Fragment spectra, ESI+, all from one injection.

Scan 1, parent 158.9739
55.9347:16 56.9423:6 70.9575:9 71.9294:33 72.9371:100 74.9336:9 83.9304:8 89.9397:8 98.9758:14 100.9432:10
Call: Likely inorganic or metal-containing ion. Observed at 798 s.

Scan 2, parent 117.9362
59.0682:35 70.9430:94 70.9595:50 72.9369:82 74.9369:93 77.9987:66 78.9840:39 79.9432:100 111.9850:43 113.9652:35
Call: Not annotated. Observed at 804 s.

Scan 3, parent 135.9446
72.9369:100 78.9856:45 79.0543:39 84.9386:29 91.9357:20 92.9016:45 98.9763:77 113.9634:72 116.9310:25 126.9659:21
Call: No confident match or formula. Observed at 805 s.

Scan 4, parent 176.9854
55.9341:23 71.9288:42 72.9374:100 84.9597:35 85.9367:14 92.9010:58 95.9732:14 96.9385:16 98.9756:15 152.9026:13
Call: No annotation. Observed at 806 s.

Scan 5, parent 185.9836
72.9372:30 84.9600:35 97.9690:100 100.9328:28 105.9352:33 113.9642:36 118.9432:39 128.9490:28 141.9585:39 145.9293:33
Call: Likely inorganic or metal-containing ion. Observed at 809 s.

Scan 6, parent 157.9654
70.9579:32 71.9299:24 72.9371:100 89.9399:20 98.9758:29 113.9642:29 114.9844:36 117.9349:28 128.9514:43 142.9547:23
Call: Likely inorganic or metal-containing ion. Observed at 811 s.

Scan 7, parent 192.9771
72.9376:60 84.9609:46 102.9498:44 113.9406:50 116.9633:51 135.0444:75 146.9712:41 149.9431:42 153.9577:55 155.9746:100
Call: Precursor loses CH2O2 to 146.9712. Observed at 813 s.

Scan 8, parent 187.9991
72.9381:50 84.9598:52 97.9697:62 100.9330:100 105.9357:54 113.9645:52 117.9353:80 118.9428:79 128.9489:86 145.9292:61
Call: Not annotated. Observed at 814 s.

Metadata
Organism: Penicillium camemberti
Acquired on: impact
This injection: treatment: monoculture (no partner); strain: SAM3; medium: cheese curd agar
Data set: Fungi IKproject pooledbiologicalreplicates MS2
Keywords: fungi
